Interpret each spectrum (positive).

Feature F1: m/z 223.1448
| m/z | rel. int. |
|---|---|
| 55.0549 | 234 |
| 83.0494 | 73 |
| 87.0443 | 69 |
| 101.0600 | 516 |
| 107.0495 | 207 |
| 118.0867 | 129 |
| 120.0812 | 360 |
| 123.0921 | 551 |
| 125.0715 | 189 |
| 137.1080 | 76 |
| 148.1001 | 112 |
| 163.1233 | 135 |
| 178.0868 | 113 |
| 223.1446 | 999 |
Tentative composition C12H19N2O2+. Confidence 0.87. tR 0.6 min.
Fragment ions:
55.0549 C4H7+ (loss of C8H12N2O2)
83.0494 C5H7O+ (loss of C7H12N2O)
87.0443 C4H7O2+ (loss of C8H12N2)
101.0600 C5H9O2+ (loss of C7H10N2)
107.0495 C7H7O+ (loss of C5H12N2O)
118.0867 C5H12NO2+ (loss of C7H7N)
120.0812 C8H10N+ (loss of C4H9NO2)
123.0921 C7H11N2+ (loss of C5H8O2)
125.0715 C6H9N2O+ (loss of C6H10O)
137.1080 C8H13N2+ (loss of C4H6O2)
148.1001 C9H12N2+•
163.1233 C10H15N2+ (loss of C2H4O2)
178.0868 C10H12NO2+ (loss of C2H7N)
223.1446 precursor

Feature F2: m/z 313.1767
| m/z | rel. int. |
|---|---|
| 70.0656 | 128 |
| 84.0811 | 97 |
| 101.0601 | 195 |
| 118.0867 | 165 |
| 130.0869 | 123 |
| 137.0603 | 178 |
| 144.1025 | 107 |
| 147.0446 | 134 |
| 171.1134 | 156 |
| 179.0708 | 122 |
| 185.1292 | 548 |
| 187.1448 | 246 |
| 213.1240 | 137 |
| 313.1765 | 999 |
Tentative formulas, best first: C15H25N2O5+ (96% of fragment height). The first would be C15H24N2O5 as [M+H]+. Under C15H25N2O5+: peaks explained: 213.1240 C10H17N2O3+, 187.1448 C9H19N2O2+, 185.1292 C9H17N2O2+, 179.0708 C10H11O3+, 171.1134 C8H15N2O2+, 147.0446 C9H7O2+, 144.1025 C7H14NO2+, 137.0603 C8H9O2+, 130.0869 C6H12NO2+, 118.0867 C5H12NO2+, 101.0601 C5H9O2+, 84.0811 C5H10N+, 70.0656 C4H8N+. tR 0.6 min.

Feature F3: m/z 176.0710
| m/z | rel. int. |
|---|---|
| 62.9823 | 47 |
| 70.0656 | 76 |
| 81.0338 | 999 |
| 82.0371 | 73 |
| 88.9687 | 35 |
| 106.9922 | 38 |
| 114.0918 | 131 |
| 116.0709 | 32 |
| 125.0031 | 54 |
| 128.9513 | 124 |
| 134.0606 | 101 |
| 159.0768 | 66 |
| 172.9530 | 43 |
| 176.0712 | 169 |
Tentative composition C10H10NO2+. Confidence 0.50. tR 0.6 min.
Chance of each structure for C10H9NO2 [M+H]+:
O=Cc1cccn1Cc1ccco1 (0.24)
1-(furan-2-ylmethyl)pyridin-4-one, O=c1ccn(Cc2ccco2)cc1 (0.04)
other (0.72)
Fragment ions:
81.0338 C5H5O+ (loss of C5H5NO)
134.0606 C8H8NO+ (loss of C2H2O)
176.0712 precursor

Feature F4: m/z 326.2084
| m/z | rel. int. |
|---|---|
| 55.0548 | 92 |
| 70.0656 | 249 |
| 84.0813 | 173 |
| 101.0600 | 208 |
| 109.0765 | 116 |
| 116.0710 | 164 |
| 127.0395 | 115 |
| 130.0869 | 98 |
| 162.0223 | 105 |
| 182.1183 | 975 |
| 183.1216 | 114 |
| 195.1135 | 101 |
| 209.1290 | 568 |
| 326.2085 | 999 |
Tentative formulas, best first: C16H28N3O4+ (92% of fragment height). The first would be C16H27N3O4 as [M+H]+. Under C16H28N3O4+: assigned ions: 209.1290 C11H17N2O2+, 195.1135 C10H15N2O2+, 182.1183 C10H16NO2+, 130.0869 C6H12NO2+, 127.0395 C6H7O3+, 116.0710 C5H10NO2+, 109.0765 C6H9N2+, 101.0600 C5H9O2+, 84.0813 C5H10N+, 70.0656 C4H8N+, 55.0548 C4H7+. tR 0.7 min.

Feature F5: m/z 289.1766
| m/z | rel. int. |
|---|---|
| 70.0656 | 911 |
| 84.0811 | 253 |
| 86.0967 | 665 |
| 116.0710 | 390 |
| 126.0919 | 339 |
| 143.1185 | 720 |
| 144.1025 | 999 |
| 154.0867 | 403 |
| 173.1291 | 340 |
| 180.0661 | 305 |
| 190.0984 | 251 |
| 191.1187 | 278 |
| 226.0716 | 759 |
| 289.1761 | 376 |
Ion C13H25N2O5+, likely [M+H]+ of C13H24N2O5; structure open. Likely class: Carboxylic acids and derivatives. A better scan would help confirm this. Confidence 0.90. tR 0.6 min.
Fragment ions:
70.0656 C4H8N+
84.0811 C5H10N+
86.0967 C5H12N+
116.0710 C5H10NO2+ (loss of C8H15NO3)
126.0919 C7H12NO+ (loss of C6H13NO4)
143.1185 C7H15N2O+ (loss of C6H10O4)
144.1025 C7H14NO2+ (loss of C6H11NO3)
154.0867 C8H12NO2+ (loss of C5H13NO3)
173.1291 C8H17N2O2+ (loss of C5H8O3)
191.1187 C11H15N2O+ (loss of C2H10O4)
289.1761 precursor

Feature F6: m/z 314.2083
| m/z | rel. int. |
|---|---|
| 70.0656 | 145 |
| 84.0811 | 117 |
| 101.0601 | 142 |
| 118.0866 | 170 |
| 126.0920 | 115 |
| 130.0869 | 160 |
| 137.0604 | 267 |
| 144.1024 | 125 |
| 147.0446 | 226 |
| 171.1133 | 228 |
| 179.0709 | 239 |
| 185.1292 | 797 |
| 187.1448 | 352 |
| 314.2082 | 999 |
Ion C15H28N3O4+, likely [M+H]+ of C15H27N3O4; structure open. A better scan would help confirm this. Confidence 0.75. tR 0.6 min.
Fragment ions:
70.0656 C4H8N+
84.0811 C5H10N+
101.0601 C5H9O2+
118.0866 C5H12NO2+ (loss of C10H16N2O2)
126.0920 C7H12NO+ (loss of C8H16N2O3)
130.0869 C6H12NO2+ (loss of C9H16N2O2)
137.0604 C8H9O2+ (loss of C7H19N3O2)
144.1024 C7H14NO2+ (loss of C8H14N2O2)
147.0446 C9H7O2+ (loss of C6H21N3O2)
171.1133 C8H15N2O2+ (loss of C7H13NO2)
185.1292 C9H17N2O2+ (loss of C6H11NO2)
187.1448 C9H19N2O2+ (loss of C6H9NO2)
314.2082 precursor

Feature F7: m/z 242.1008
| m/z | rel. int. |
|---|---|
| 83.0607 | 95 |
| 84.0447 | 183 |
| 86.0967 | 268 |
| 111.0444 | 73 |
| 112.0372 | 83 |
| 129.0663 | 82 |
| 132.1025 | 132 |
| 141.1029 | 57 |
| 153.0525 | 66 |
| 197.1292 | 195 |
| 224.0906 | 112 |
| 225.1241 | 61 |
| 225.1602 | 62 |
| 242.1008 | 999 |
Tentatively pantothenic acid, CC(C)(CO)C(O)C(=O)NCCC(=O)O (C9H17NO5, [M+Na]+). Confidence 0.58. tR 0.6 min.
Chance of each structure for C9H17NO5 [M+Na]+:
pantothenic acid, CC(C)(CO)C(O)C(=O)NCCC(=O)O (0.58)
other (0.42)
Fragment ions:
84.0447 C4H6NO+ (loss of C5H11NaO4)
86.0967 C5H12N+ (loss of C4H5NaO5)
111.0444 C6H7O2+ (loss of C3H10NNaO3)
112.0372 C3H7NNaO2+ (loss of C6H10O3)
132.1025 C6H14NO2+ (loss of C3H3NaO3)
153.0525 C6H10NaO3+ (loss of C3H7NO2)
224.0906 C9H15NNaO4+ (loss of H2O)
242.1008 precursor

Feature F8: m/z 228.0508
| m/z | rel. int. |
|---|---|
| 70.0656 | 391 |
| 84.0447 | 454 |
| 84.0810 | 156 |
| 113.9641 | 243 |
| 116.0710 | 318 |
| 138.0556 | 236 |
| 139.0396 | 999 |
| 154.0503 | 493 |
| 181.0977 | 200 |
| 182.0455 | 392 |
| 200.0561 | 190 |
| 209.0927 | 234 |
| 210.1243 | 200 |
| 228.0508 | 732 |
Ion C9H10NO6+, likely [M+H]+ of C9H9NO6; structure open. Confidence 0.74. tR 0.6 min.
Fragment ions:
84.0447 C4H6NO+ (loss of C5H4O5)
138.0556 C7H8NO2+ (loss of C2H2O4)
139.0396 C7H7O3+ (loss of C2H3NO3)
154.0503 C7H8NO3+ (loss of C2H2O3)
182.0455 C8H8NO4+ (loss of CH2O2)
200.0561 C8H10NO5+ (loss of CO)
228.0508 precursor

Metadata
Source: Homo sapiens
Mass spectrometer: Q Exactive
Sample: material form: aqueous; treatment: vegan diet; material: feces; extract: methanol-water (1:1); method: Q Exactive, C18 reverse phase, positive mode
Study: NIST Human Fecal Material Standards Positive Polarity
